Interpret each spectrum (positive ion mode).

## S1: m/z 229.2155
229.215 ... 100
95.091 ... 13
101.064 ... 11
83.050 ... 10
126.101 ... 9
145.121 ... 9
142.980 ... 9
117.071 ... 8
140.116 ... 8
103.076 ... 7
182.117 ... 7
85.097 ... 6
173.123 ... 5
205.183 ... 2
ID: Ion formula probably C14H29O2+. RT 420 s.

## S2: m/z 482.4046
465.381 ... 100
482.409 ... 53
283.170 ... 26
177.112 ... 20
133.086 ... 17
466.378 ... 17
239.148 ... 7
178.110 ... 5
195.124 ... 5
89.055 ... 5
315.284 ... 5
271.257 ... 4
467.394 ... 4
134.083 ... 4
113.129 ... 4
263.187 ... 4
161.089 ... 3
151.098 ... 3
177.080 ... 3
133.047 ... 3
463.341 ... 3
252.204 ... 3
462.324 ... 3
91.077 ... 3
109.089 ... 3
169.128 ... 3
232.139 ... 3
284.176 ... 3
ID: C25H56NO7+; most likely C25H52O7 as [M+NH4]+. No structure assigned. Likely class: Organooxygen compounds. Estimated probability 0.86. RT 412 s.
Possible structures for C25H52O7 [M+NH4]+ (probability): CCCCCCCCCCCCCOCCOCCOCCOCCOCCOCCO 33%; CC(C)CCCCCCCCCCOCCOCCOCCOCCOCCOCCO 15%; other 52%
Peak assignments: 482.409: precursor; 466.378: C24H52NO7+ (loss of CH4); 465.381: C25H53O7+ (loss of NH3); 239.148: C10H23O6+; 195.124: C8H19O5+

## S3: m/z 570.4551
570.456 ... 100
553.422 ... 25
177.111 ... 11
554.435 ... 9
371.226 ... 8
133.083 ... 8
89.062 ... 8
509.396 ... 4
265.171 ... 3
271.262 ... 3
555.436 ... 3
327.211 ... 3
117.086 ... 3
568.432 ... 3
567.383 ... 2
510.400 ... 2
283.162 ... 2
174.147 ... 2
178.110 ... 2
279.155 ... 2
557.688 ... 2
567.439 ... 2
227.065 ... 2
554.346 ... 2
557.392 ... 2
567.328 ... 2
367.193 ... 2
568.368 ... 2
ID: Ion formula probably C29H64NO9+. Another ion of the same compound would help confirm this. RT 410 s.

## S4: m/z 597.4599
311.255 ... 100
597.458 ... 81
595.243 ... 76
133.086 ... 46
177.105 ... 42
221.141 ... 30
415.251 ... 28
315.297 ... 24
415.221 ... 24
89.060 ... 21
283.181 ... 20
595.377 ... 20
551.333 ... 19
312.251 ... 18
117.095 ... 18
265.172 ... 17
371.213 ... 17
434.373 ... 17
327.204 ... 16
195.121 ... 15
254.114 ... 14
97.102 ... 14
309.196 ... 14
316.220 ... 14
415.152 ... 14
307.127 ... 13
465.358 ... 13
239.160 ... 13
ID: Ion formula probably C31H65O10+. This scan alone may not settle the call. Some main peaks are unassigned, so the spectrum may be mixed. RT 411 s.

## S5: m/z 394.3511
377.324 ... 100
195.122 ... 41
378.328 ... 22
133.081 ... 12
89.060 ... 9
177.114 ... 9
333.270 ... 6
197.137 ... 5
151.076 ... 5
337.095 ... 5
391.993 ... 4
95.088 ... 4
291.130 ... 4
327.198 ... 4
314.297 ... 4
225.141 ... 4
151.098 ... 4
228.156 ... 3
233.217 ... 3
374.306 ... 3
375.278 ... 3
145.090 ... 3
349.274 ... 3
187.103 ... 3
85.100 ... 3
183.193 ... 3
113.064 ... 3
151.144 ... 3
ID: Ion formula probably C21H48NO5+. This scan alone may not settle the call. Estimated probability 0.83. RT 415 s.
Peak assignments: 377.324: C21H45O5+ (loss of NH3); 195.122: C8H19O5+

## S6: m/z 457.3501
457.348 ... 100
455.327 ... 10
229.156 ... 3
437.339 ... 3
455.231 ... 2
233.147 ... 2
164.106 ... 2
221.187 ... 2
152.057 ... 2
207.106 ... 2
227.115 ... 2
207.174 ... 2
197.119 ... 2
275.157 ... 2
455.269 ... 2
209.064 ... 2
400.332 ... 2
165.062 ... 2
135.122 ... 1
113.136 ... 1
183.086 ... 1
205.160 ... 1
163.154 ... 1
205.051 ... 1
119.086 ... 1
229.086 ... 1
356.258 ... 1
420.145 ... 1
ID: Small ions: 163.154 C6H19N4O+, 119.086 C9H11+. RT 415 s.

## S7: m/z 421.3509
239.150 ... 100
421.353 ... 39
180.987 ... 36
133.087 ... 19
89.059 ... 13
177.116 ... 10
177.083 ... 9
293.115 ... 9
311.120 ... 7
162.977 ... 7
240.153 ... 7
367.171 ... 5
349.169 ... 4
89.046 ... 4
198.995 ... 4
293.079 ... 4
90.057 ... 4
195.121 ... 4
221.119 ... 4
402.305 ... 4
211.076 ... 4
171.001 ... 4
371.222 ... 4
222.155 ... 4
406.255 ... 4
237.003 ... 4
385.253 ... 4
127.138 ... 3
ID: Ion formula probably C23H49O6+. Estimated probability 0.54. RT 411 s.
Possible structures for C23H48O6 [M+H]+ (probability): 2-[2-[2-[2-(2-tridecoxyethoxy)ethoxy]ethoxy]ethoxy]ethanol, CCCCCCCCCCCCCOCCOCCOCCOCCOCCO 9%; CCCCCCCCCC(CCC)OCCOCCOCCOCCOCCO 5%; other 86%
Peak assignments: 421.353: precursor; 239.150: C10H23O6+; 195.121: C8H19O5+

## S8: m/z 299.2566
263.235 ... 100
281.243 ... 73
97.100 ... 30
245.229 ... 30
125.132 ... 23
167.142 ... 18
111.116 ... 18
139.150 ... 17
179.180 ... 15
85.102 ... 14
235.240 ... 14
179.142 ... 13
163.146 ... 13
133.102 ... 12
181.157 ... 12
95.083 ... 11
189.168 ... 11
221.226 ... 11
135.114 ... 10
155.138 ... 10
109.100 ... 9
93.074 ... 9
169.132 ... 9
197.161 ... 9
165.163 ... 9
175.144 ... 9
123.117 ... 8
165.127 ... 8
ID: Precursor loses 2 H2O to 263.235, CH2O2 + H2O to 235.240. Small ions: 125.132 C9H17+, 111.116 C8H15+, 97.100 C7H13+, 85.102 C6H13+. RT 406 s.

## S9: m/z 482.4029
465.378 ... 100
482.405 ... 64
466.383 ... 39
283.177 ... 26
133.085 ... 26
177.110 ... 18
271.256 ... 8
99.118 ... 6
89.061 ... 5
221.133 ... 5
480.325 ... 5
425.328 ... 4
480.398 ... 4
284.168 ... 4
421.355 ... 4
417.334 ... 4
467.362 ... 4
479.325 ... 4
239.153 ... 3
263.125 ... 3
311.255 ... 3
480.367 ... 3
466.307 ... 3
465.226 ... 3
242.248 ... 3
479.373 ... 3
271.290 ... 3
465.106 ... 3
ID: C25H56NO7+; most likely C25H52O7 as [M+NH4]+. No structure assigned. Likely class: Organooxygen compounds. Estimated probability 0.85. RT 413 s.
Possible structures for C25H52O7 [M+NH4]+ (probability): CCCCCCCCCCCCCOCCOCCOCCOCCOCCOCCO 33%; CC(C)CCCCCCCCCCOCCOCCOCCOCCOCCOCCO 15%; other 52%
Peak assignments: 482.405: precursor; 465.378: C25H53O7+ (loss of NH3); 421.355: C23H49O6+ (loss of C2H7NO); 284.168: C11H26NO7+; 283.177: C12H27O7+; 99.118: C7H15+

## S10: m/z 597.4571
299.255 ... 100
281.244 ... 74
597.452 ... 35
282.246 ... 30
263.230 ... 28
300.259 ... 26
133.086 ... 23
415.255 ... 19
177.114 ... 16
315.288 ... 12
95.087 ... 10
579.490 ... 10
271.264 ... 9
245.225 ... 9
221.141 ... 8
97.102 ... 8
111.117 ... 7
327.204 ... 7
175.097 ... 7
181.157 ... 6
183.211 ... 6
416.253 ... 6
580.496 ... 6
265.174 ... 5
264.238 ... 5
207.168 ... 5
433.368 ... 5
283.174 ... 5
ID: Ion formula probably C31H65O10+. This scan alone may not settle the call. Some main peaks are unassigned, so the spectrum may be mixed. RT 406 s.

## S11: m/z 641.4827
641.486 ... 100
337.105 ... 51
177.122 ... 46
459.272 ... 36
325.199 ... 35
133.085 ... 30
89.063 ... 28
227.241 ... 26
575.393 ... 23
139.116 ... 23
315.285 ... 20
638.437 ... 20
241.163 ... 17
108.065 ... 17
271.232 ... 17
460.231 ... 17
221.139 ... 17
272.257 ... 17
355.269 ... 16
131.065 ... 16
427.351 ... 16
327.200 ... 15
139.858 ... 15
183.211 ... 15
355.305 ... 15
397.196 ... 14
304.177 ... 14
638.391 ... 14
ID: Ion formula probably C33H69O11+. This scan alone may not settle the call. Some main peaks are unassigned, so the spectrum may be mixed. RT 410 s.

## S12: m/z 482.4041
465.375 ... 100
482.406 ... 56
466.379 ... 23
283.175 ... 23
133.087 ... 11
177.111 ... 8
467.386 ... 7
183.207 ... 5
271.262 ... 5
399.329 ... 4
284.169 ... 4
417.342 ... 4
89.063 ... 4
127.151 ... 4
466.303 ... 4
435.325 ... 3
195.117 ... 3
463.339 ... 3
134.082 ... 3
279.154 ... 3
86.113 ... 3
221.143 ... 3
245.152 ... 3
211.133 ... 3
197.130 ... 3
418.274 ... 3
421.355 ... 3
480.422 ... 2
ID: C25H56NO7+; most likely C25H52O7 as [M+NH4]+. No structure assigned. Likely class: Organooxygen compounds. Estimated probability 0.86. RT 406 s.
Possible structures for C25H52O7 [M+NH4]+ (probability): CCCCCCCCCCCCCOCCOCCOCCOCCOCCOCCO 33%; CC(C)CCCCCCCCCCOCCOCCOCCOCCOCCOCCO 15%; other 52%
Peak assignments: 482.406: precursor; 465.375: C25H53O7+ (loss of NH3); 283.175: C12H27O7+

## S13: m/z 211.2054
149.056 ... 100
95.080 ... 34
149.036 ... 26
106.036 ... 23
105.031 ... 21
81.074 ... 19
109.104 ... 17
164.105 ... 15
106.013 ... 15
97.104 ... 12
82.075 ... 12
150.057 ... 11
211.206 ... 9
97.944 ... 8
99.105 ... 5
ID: The ion is C14H27O+. This scan alone may not settle the call. Some main peaks are unassigned, so the spectrum may be mixed. RT 420 s.

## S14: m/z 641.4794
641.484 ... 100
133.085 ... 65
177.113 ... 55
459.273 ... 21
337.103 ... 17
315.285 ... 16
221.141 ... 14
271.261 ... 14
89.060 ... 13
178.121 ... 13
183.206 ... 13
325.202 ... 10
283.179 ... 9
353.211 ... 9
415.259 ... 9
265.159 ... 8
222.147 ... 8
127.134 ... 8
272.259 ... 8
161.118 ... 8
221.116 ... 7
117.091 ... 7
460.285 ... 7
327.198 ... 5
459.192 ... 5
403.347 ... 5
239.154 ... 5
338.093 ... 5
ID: C33H69O11+; most likely C33H68O11 as [M+H]+. No structure assigned. Likely class: Organooxygen compounds. Estimated probability 0.82. RT 408 s.
Possible structures for C33H68O11 [M+H]+ (probability): C13-Alcohol-10-ethoxylate, CCCCCCCCCCCCCOCCOCCOCCOCCOCCOCCOCCOCCOCCOCCO 17%; CC(C)CCCCCCCCCCOCCOCCOCCOCCOCCOCCOCCOCCOCCOCCO 5%; other 78%
Peak assignments: 641.484: precursor; 415.259: C18H39O10+; 327.198: C21H27O3+; 325.202: C18H29O5+; 271.261: C17H35O2+; 265.159: C19H21O+; 221.141: C10H21O5+; 221.116: C13H17O3+; 177.113: C8H17O4+; 161.118: C8H17O3+; 133.085: C6H13O3+; 117.091: C6H13O2+; 89.060: C4H9O2+

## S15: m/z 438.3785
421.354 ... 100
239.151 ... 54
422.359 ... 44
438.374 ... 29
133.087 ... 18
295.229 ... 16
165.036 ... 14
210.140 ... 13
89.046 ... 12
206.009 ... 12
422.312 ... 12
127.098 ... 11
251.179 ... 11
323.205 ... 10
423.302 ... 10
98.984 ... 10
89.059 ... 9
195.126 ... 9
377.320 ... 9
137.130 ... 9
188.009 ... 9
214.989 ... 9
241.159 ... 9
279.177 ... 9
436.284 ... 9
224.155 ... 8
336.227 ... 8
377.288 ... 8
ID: Ion formula probably C23H52NO6+. This scan alone may not settle the call. RT 410 s.

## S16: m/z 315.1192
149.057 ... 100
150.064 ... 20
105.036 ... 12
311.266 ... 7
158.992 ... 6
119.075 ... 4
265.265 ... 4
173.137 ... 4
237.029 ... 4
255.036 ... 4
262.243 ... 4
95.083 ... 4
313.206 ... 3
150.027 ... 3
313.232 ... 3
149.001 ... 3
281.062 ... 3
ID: The ion is C18H19O5+. This scan alone may not settle the call. Some main peaks are unassigned, so the spectrum may be mixed. RT 421 s.

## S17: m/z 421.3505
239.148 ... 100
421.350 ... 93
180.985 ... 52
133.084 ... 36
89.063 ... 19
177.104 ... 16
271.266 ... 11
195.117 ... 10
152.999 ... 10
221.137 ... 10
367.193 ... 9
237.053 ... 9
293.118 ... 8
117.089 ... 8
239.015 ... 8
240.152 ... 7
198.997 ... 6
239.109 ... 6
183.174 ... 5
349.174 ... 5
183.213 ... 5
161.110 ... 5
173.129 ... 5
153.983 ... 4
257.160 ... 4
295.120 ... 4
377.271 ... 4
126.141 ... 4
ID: Ion formula probably C23H49O6+. This scan alone may not settle the call. RT 409 s.

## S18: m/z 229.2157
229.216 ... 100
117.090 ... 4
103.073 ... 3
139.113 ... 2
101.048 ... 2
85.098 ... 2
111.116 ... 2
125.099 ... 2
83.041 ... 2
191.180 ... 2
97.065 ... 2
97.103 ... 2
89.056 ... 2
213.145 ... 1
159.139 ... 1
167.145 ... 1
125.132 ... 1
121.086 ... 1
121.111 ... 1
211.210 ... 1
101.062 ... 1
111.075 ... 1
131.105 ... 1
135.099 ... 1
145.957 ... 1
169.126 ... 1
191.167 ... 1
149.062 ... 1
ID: Ion formula probably C14H29O2+. RT 417 s.

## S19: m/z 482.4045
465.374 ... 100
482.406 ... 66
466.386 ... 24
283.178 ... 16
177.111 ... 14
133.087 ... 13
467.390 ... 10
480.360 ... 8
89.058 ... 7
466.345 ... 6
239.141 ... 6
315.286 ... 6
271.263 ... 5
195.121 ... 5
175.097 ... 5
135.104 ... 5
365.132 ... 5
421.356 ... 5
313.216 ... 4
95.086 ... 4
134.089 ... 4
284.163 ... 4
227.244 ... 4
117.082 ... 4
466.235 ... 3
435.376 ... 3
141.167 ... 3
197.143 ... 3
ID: C25H56NO7+; most likely C25H52O7 as [M+NH4]+. No structure assigned. Likely class: Organooxygen compounds. Estimated probability 0.85. RT 407 s.
Possible structures for C25H52O7 [M+NH4]+ (probability): CCCCCCCCCCCCCOCCOCCOCCOCCOCCOCCO 33%; CC(C)CCCCCCCCCCOCCOCCOCCOCCOCCOCCO 15%; other 52%
Peak assignments: 482.406: precursor; 465.374: C25H53O7+ (loss of NH3); 421.356: C23H49O6+ (loss of C2H7NO); 283.178: C12H27O7+; 175.097: C8H15O4+

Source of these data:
Source: Homo sapiens
Instrument: maXis
Preparation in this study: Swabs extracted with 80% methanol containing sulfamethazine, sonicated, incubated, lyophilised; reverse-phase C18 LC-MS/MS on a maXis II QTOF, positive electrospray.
Sample: method: reverse phase C18, positive ESI, maXis II; clinical group: deceased; material: skin swab; extract: 80% methanol; treatment: decomposition of donor body outdoors
Title: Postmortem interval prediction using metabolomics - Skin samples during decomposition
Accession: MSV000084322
